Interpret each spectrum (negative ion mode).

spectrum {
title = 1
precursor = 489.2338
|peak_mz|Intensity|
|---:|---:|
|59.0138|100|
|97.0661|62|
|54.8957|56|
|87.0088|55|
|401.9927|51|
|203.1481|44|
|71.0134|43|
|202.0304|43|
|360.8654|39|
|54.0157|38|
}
Ion formula probably C23H37O11-. This scan alone may not settle the call. Some main peaks are unassigned, so the spectrum may be mixed. The spectrum may be mixed. tR 14.7 min. Energy setting: 30.

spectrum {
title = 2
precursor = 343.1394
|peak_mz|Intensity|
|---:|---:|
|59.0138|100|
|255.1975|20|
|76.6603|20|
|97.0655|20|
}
Ion formula probably C16H23O8-. The spectrum may be mixed. tR 14.7 min. Energy setting: 30.
Peak assignments: 59.0138 = C2H3O2- | 97.0655 = C6H9O-

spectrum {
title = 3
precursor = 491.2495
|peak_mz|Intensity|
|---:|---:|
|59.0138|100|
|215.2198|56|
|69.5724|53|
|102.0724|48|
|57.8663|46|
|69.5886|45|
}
Ion formula probably C23H39O11-. This scan alone may not settle the call. Some main peaks are unassigned, so the spectrum may be mixed. tR 14.7 min. Energy setting: 30.

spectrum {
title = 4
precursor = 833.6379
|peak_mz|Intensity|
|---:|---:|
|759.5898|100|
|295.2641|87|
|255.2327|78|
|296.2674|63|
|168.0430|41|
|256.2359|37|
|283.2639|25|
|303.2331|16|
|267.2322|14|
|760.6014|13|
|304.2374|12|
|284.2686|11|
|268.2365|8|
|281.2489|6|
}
Probably SM 38:1;O3, C43H87N2O7P, as [M+CH3COO]-. This scan alone may not settle the call. The spectrum may be mixed. tR 14.7 min. Energy setting: 30.
Peak assignments: 168.0430 = C4H11NO4P- | 255.2327 = C16H31O2- | 267.2322 = C17H31O2- | 281.2489 = C18H33O2- | 283.2639 = C18H35O2- | 295.2641 = C19H35O2- | 303.2331 = C20H31O2- | 759.5898 = C43H84O8P- loss of C2H6N2O

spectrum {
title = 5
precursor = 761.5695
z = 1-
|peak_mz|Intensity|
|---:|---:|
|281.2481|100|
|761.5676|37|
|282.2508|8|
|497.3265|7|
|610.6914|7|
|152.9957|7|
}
Ion formula probably C42H82O9P-. tR 14.7 min. Energy setting: 30.
Peak assignments: 152.9957 = C3H6O5P- | 281.2481 = C18H33O2- | 761.5676 = C42H82O9P- precursor

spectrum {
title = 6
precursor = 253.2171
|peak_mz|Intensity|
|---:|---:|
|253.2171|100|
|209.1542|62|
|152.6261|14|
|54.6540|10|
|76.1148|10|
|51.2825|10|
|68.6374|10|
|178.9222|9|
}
Ion formula C16H29O2-; adduct and structure open. This scan alone may not settle the call. The spectrum may be mixed. tR 14.7 min. Energy setting: 30.

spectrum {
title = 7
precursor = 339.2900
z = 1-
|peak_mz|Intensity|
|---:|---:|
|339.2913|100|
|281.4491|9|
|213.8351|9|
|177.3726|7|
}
Ion formula probably C21H39O3-. This scan alone may not settle the call. The spectrum may be mixed. tR 14.7 min. Energy setting: 30.

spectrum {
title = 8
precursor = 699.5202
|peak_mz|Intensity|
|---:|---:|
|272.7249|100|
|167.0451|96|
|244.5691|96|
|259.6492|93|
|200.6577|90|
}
Ion formula probably C43H71O7-. This scan alone may not settle the call. Some main peaks are unassigned, so the spectrum may be mixed. tR 14.7 min. Energy setting: 30.

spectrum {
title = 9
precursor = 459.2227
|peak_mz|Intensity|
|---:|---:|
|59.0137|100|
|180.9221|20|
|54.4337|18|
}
Ion formula probably C22H35O10-. This ion alone may not settle the call. The spectrum may be mixed. tR 14.7 min. Energy setting: 30.
Peak assignments: 59.0137 = C2H3O2-

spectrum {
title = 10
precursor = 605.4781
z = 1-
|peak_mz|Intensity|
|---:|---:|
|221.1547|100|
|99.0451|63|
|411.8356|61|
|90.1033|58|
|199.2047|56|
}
Ion formula probably C37H65O6-. This scan alone may not settle the call. Some main peaks are unassigned, so the spectrum may be mixed. tR 14.7 min. Energy setting: 30.

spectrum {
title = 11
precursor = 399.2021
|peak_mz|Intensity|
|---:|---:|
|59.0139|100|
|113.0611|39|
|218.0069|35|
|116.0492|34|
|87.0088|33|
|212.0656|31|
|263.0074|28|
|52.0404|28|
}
Ion formula probably C20H31O8-. The spectrum may be mixed. tR 14.7 min. Energy setting: 30.
Peak assignments: 59.0139 = C2H3O2- | 87.0088 = C3H3O3- | 113.0611 = C6H9O2- | 218.0069 = C7H6O8-•

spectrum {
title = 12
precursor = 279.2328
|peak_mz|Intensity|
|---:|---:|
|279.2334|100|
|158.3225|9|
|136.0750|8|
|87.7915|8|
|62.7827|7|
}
Ion formula probably C18H31O2-. This scan alone may not settle the call. tR 14.7 min. Energy setting: 30.

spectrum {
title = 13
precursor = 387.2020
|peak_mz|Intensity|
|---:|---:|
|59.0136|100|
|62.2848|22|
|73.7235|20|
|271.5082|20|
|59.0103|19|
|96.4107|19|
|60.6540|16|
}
Ion formula C19H31O8-; adduct and structure open. This scan alone may not settle the call. Some main peaks are unassigned, so the spectrum may be mixed. The spectrum may be mixed. tR 14.7 min. Energy setting: 30.

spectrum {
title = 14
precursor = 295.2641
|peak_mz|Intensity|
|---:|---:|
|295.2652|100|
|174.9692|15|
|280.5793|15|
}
Ion formula C19H35O2-; adduct and structure open. Possibly formed in the source. The spectrum may be mixed. tR 14.7 min. Energy setting: 30.

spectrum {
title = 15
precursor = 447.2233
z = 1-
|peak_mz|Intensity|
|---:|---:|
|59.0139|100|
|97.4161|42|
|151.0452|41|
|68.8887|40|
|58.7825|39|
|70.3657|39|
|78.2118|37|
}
Ion formula C21H35O10-; adduct and structure open. This scan alone may not settle the call. Some main peaks are unassigned, so the spectrum may be mixed. tR 14.7 min. Energy setting: 30.

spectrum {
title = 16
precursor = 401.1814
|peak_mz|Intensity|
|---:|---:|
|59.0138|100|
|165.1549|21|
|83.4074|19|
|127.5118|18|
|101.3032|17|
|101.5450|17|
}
Ion formula C19H29O9-; adduct and structure open. This scan alone may not settle the call. The spectrum may be mixed. tR 14.7 min. Energy setting: 30.
Peak assignments: 59.0138 = C2H3O2-

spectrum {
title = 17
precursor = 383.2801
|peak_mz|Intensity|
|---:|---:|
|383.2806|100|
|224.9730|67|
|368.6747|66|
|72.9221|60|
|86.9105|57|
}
Ion formula C22H39O5-; adduct and structure open. This scan alone may not settle the call. The spectrum may be mixed. tR 14.7 min. Energy setting: 30.

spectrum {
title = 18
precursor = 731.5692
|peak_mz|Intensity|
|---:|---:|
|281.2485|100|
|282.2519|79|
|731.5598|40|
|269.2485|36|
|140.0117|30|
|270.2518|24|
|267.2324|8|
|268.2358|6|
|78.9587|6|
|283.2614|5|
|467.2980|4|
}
Tentatively the lipid PE-Cer 38:1;O3 (C40H81N2O7P, [M-H]-). The spectrum may be mixed. tR 14.7 min. Energy setting: 30.
Peak assignments: 78.9587 = O3P- | 140.0117 = C2H7NO4P- | 267.2324 = C17H31O2- | 269.2485 = C17H33O2- | 281.2485 = C18H33O2-

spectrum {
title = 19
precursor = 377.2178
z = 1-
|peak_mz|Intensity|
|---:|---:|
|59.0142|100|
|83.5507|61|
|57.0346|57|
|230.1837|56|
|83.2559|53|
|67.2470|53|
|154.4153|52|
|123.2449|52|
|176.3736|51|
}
Ion formula probably C18H33O8-. Some main peaks are unassigned, so the spectrum may be mixed. The spectrum may be mixed. tR 14.7 min. Energy setting: 30.

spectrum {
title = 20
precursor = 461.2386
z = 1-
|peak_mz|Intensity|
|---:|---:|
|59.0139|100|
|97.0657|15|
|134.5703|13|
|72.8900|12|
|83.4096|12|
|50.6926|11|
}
Ion formula probably C22H37O10-. The spectrum may be mixed. tR 14.8 min. Energy setting: 30.
Peak assignments: 59.0139 = C2H3O2- | 97.0657 = C6H9O-

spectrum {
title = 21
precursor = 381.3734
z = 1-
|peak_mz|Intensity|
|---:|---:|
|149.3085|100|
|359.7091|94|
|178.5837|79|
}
Ion formula probably C25H49O2-. This scan alone may not settle the call. Some main peaks are unassigned, so the spectrum may be mixed. tR 14.8 min. Energy setting: 30.

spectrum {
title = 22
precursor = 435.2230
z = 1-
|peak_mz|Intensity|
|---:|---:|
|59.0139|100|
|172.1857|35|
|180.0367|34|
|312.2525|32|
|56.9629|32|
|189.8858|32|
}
Ion formula C20H35O10-; adduct and structure open. This scan alone may not settle the call. Some main peaks are unassigned, so the spectrum may be mixed. tR 14.8 min. Energy setting: 30.

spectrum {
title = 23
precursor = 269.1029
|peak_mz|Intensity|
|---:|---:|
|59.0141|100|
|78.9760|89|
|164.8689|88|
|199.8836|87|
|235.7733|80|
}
Ion formula probably C13H17O6-. This scan alone may not settle the call. The spectrum may be mixed. tR 14.8 min. Energy setting: 30.

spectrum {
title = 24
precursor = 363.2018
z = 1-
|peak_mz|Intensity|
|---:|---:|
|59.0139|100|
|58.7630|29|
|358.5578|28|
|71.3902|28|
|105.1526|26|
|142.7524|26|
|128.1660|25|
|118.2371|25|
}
Ion formula C17H31O8-; adduct and structure open. This scan alone may not settle the call. Some main peaks are unassigned, so the spectrum may be mixed. tR 14.8 min. Energy setting: 30.

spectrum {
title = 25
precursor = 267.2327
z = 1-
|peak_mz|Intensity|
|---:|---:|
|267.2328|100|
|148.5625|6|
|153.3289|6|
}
Ion formula C17H31O2-; adduct and structure open. This scan alone may not settle the call. tR 14.8 min. Energy setting: 30.

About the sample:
MS platform: Thermo Orbitrap ID-X Tribrid
Study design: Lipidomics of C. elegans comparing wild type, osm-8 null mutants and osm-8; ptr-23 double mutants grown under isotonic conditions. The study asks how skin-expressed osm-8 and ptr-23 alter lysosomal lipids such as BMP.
Run details: run type: pooled QC; method: negative mode lipidomics, C18; material: Worms; chromatography: Reversed phase; Thermo Accucore Vanquish C18+ UHPLC (100 x 2.1mm, 1.5um)
Title: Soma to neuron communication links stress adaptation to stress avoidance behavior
